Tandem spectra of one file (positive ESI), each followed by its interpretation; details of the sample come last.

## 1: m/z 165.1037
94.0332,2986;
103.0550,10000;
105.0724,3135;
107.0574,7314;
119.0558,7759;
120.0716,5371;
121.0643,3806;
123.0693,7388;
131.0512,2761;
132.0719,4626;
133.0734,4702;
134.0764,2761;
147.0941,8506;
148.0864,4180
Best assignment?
By mass alone: 121.0643 C8H9O+. No formula scored well. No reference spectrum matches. Observed at 5.7 min.

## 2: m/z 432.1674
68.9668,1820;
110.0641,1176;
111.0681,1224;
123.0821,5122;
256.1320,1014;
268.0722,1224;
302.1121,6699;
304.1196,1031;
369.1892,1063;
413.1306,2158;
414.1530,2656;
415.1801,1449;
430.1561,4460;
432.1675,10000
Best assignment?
Mass differences fit H2O to 414.1530, C6H8O6 to 256.1320. No formula scored well. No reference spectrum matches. Observed at 4.9 min.

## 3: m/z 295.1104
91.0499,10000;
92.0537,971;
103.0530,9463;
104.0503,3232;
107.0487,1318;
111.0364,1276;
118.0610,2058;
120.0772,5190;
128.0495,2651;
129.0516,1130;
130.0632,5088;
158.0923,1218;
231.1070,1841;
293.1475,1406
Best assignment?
By mass alone: 128.0495 C9H6N+, 107.0487 C7H7O+, 103.0530 C8H7+. No formula scored well. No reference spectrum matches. Observed at 5.8 min.

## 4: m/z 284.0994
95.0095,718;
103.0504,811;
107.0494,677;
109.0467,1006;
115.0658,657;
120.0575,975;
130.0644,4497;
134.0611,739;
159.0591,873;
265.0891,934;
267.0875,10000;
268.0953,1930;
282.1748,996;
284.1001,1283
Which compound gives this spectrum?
By mass alone: 130.0644 C9H8N+, 107.0494 C7H7O+. Often a marker: 130.0644 (indole methylene); isomers are possible. No formula scored well. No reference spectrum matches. Observed at 5.3 min.

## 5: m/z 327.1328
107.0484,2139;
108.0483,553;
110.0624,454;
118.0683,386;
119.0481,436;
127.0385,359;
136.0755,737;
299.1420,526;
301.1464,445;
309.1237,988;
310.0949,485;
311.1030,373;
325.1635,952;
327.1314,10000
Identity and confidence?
By mass alone: 136.0755 C8H10NO+, 127.0385 C6H7O3+. Often a marker: 136.0755 (tyrosine immonium); isomers are possible. No formula scored well. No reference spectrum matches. Observed at 5.8 min.

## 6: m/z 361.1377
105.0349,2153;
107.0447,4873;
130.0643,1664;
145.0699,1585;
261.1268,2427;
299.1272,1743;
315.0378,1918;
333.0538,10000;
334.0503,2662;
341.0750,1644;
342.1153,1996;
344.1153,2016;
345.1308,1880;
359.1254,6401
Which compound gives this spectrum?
By mass alone: 130.0643 C9H8N+. Often a marker: 130.0643 (indole methylene); isomers are possible. No formula scored well. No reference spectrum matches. Observed at 5.7 min.

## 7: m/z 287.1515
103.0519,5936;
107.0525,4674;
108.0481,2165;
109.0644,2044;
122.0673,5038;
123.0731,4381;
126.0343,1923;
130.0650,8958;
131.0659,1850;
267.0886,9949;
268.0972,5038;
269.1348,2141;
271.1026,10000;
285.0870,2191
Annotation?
By mass alone: 130.0650 C9H8N+, 109.0644 C7H9O+. Often a marker: 130.0650 (indole methylene); isomers are possible. No formula scored well. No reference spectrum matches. Observed at 5.4 min.

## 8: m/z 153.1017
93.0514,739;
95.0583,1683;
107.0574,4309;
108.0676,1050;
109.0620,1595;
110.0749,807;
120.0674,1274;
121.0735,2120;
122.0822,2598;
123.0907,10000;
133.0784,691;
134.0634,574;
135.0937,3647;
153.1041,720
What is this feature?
Composition C8H13N2O+; not identified further. A better scan would help confirm this. Observed at 5.2 min.

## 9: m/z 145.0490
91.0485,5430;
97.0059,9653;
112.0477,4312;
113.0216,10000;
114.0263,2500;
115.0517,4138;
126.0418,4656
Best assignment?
Tentative composition C6H9O4+. A better scan would help confirm this. Some main peaks are unassigned, so the spectrum may be mixed. Observed at 5.5 min.

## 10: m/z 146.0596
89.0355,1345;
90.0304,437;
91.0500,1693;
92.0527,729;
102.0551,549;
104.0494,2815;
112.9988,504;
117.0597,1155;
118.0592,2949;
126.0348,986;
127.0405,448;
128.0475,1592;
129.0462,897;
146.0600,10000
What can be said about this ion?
Composition C9H8NO+; not identified further. A better scan would help confirm this. Observed at 5.1 min.

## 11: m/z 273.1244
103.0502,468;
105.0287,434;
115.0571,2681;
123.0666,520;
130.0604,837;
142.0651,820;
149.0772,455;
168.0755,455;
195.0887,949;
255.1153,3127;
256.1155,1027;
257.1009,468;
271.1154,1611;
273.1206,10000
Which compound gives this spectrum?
Tentative composition C15H17N2O3+. Observed at 6.0 min.

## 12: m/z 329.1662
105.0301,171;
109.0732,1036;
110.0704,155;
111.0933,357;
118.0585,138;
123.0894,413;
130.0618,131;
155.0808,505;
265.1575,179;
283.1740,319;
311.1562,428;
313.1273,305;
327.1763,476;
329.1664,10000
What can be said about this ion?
By mass alone: 110.0704 C5H8N3+. No formula scored well. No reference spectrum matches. Observed at 5.2 min.

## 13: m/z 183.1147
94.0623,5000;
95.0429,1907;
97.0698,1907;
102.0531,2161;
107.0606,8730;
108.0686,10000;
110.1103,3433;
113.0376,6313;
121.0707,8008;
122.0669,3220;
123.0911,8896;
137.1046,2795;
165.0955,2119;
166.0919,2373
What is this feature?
By mass alone: 113.0376 C9H5+. No formula scored well. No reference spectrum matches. Observed at 5.5 min.

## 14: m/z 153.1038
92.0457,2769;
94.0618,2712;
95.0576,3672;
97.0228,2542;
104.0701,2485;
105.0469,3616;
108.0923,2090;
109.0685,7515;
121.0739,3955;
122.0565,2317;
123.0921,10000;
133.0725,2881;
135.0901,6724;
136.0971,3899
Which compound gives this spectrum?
Mass differences fit CH2O to 123.0921. No formula scored well. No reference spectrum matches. Observed at 5.1 min.

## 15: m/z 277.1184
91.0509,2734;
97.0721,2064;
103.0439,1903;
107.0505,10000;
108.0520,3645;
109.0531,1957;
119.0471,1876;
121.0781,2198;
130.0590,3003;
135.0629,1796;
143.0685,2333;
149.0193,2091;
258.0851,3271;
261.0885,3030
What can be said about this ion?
Tentative composition C14H17N2O4+. Observed at 4.2 min.

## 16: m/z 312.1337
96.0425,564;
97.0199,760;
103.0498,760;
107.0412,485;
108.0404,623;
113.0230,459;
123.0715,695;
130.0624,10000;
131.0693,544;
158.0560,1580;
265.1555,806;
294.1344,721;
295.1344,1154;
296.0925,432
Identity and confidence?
By mass alone: 103.0498 C3H7N2O2+. Tentative formulas, best first: C17H18N3O3+, score 0.09. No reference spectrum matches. Observed at 5.7 min.

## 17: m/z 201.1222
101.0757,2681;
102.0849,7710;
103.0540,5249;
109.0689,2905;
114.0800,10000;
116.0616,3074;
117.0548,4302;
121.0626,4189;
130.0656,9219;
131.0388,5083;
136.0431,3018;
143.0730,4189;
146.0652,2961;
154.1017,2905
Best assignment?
By mass alone: 117.0548 C5H9O3+. No formula scored well. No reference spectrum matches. Observed at 5.1 min.

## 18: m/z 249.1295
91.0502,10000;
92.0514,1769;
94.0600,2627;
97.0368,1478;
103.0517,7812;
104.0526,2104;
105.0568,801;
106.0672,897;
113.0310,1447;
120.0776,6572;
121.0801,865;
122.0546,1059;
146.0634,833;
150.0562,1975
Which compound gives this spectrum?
No formula scored well. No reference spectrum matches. Observed at 6.0 min.

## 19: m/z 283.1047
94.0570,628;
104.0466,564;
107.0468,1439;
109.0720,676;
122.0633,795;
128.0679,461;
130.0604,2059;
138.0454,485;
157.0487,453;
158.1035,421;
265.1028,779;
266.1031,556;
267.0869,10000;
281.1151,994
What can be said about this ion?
Tentative composition C14H16N2NaO3+. Another ion of the same compound would help confirm this. Observed at 5.4 min.

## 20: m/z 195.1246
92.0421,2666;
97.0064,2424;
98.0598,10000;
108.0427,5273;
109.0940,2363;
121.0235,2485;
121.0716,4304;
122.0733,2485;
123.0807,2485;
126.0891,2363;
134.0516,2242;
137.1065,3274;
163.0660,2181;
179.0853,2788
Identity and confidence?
By mass alone: 137.1065 C8H13N2+, 98.0598 C5H8NO+. No formula scored well. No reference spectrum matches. Observed at 4.2 min.

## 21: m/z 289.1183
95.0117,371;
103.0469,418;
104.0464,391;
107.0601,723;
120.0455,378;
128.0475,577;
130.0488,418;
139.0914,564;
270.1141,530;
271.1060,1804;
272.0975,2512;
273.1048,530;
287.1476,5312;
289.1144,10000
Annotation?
Mass differences fit H2O to 271.1060. By mass alone: 130.0488 C5H8NO3+, 107.0601 C6H7N2+, 95.0117 C5H3O2+. No formula scored well. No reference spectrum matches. Observed at 5.3 min.

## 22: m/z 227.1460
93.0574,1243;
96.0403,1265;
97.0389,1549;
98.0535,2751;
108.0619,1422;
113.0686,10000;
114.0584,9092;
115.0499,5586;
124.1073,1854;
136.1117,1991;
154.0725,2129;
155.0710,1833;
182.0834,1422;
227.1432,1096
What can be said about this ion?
No formula scored well. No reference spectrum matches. Observed at 6.1 min.

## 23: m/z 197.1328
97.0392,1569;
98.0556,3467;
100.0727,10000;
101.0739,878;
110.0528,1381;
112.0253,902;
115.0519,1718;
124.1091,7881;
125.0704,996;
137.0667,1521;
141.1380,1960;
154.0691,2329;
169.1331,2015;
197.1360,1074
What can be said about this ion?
No formula scored well. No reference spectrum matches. Observed at 5.8 min.

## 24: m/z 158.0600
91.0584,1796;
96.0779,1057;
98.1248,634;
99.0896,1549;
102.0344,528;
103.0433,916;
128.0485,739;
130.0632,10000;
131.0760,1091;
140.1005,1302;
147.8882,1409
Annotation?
Mass differences fit CO to 130.0632. By mass alone: 128.0485 C9H6N+. No formula scored well. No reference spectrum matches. Observed at 5.4 min.

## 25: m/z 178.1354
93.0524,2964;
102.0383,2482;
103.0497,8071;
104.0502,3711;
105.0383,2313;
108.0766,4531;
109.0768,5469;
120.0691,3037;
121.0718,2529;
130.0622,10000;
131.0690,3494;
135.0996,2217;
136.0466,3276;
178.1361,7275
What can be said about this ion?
No formula scored well. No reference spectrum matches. Observed at 4.6 min.

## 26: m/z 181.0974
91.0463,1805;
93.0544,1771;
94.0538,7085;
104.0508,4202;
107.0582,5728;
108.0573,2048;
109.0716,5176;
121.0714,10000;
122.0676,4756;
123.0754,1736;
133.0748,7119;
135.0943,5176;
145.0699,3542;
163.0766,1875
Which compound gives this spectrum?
Composition C9H13N2O2+; not identified further. Some main peaks are unassigned, so the spectrum may be mixed. Observed at 5.0 min.

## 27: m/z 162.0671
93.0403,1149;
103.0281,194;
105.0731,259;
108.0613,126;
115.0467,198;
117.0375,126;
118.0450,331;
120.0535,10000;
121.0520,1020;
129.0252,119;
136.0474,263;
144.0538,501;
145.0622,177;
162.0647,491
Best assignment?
Tentative composition C8H8N3O+. This spectrum alone may not be enough to confirm it. Some main peaks are unassigned, so the spectrum may be mixed. Observed at 4.2 min.

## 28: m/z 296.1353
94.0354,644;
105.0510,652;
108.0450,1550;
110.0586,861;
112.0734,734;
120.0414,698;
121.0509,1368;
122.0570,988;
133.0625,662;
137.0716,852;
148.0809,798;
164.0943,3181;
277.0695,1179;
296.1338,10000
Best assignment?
Tentatively N6,N6-Dimethyladenosine, CN(C)c1ncnc2c1ncn2C1OC(CO)C(O)C1O or a related isomer (C12H17N5O4, [M+H]+). Observed at 4.7 min.

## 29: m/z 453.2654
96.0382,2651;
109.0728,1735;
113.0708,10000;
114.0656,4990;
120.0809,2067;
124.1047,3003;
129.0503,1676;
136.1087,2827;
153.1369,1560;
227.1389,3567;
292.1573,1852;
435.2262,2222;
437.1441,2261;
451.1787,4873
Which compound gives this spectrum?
By mass alone: 120.0809 C8H10N+, 114.0656 C4H8N3O+, 113.0708 C5H9N2O+. Often a marker: 120.0809 (phenylalanine immonium); isomers are possible. No formula scored well. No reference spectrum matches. Observed at 6.1 min.

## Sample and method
Organism or sample type: Microbacteriaceae
Acquired on: micrOTOF-Q II
Study design: Marine bacteria isolates were grown in A1 liquid medium and extracted with ethyl acetate for molecular networking. Isolates are annotated with insecticidal and cytotoxic activity and origin.
Sample metadata: material: bacterial culture extract; extract: ethyl acetate; medium: A1 liquid medium; method: C18 reverse phase, ESI positive, micrOTOF-Q II; setting: marine, Antarctica; insecticidal activity class: C
Study: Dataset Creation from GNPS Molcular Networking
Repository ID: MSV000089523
